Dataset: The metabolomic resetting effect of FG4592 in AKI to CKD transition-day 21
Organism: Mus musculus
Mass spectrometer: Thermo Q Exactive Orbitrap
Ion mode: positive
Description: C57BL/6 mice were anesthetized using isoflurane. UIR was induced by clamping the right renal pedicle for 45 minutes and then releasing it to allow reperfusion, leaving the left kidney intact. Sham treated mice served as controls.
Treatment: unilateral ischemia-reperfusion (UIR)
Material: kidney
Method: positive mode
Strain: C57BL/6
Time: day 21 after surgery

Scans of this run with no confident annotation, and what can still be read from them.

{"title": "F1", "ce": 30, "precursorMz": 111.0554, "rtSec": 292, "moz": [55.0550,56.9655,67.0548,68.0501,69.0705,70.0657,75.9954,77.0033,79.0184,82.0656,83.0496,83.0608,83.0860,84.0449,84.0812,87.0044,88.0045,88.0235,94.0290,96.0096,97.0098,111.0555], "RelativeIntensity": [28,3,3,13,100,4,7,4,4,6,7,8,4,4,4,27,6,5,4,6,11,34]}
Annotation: Best ion formula, uncertain: C5H7N2O+. This spectrum alone may not be enough to confirm it. Much of the strong signal is not assigned to this ion. The spectrum may be mixed.

{"title": "F2", "ce": 30, "precursorMz": 279.1587, "rtSec": 292, "z": "1+", "moz": [57.0706,149.0232,150.0266,167.0336], "RelativeIntensity": [27,100,5,2], "assignment": ["C4H9+","C8H5O3+","",""]}
Annotation: Tentatively Dibutyl phthalate, CCCCOC(=O)c1ccccc1C(=O)OCCCC or a related isomer (C16H22O4, [M+H]+). Class: Benzene and substituted derivatives.
Ranked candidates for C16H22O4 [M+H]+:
  0.55 Dibutyl phthalate, CCCCOC(=O)c1ccccc1C(=O)OCCCC
  0.11 Diisobutyl phthalate, CC(C)COC(=O)c1ccccc1C(=O)OCC(C)C
  0.34 other

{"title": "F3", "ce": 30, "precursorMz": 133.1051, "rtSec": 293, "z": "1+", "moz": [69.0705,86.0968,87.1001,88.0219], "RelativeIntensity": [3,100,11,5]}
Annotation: Tentatively Isoleucine, CCC(C)C(N)C(=O)O or a related isomer (C6H13NO2, [M+H]+). Class: Carboxylic acids and derivatives. What was isolated is the M+1 isotope of that ion. The spectrum may be mixed.

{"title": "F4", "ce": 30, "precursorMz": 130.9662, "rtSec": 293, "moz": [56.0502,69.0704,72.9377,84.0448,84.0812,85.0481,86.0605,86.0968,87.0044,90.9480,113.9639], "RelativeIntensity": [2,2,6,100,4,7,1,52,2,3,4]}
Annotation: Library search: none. Formula: undetermined. The spectrum may be mixed.

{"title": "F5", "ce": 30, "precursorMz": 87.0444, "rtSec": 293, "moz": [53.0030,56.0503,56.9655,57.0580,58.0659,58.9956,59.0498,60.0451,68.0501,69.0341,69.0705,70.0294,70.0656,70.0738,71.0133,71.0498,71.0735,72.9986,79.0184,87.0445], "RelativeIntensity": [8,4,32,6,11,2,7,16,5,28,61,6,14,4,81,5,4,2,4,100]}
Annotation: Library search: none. Formula: undetermined. Precursor loses H2O to 69.0341. Low-mass fragments fit 71.0498 C4H7O+, 71.0133 C3H3O2+, 69.0341 C4H5O+.

{"title": "F6", "ce": 30, "precursorMz": 152.0703, "rtSec": 293, "moz": [79.0547,93.0701,95.0858,97.0651,106.0656,107.0492,107.0859,108.0447,109.0649,109.1016,110.0351,110.0600,111.0443,124.0761,125.0599,128.0193,128.0456,129.9790,134.0602,135.0551,135.1166,152.0702], "RelativeIntensity": [12,13,17,27,18,45,23,15,12,19,78,16,26,22,24,20,31,21,25,13,25,100], "assignment": ["C6H7+ (loss of C2H3NO2)","C7H9+ (loss of CHNO2)","","C6H9O+ (loss of C2HNO)","C7H8N+ (loss of CH2O2)","C7H7O+ (loss of CH3NO)","","C6H6NO+ (loss of C2H4O)","C7H9O+ (loss of HNCO)","","","C6H8NO+ (loss of C2H2O)","C6H7O2+ (loss of C2H3N)","C7H10NO+ (loss of CO)","C7H9O2+ (loss of HCN)","","","","C8H8NO+ (loss of H2O)","","","precursor"]}
Annotation: Composition C8H10NO2+; not identified further.

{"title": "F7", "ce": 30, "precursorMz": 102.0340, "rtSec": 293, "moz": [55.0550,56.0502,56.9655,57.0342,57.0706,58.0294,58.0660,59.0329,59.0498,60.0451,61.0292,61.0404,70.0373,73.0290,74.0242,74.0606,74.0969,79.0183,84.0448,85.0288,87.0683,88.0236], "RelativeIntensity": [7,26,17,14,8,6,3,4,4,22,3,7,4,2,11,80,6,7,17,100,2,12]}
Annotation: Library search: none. Formula: undetermined. The spectrum may be mixed.

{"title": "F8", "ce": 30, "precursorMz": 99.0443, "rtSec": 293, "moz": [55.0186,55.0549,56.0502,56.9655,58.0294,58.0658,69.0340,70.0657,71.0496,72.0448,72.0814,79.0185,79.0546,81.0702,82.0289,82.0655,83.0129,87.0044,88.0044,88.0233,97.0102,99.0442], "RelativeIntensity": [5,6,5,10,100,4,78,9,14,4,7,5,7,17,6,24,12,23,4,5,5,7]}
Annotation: Composition C5H7O2+; not identified further. Possibly formed in the source. The spectrum may be mixed.
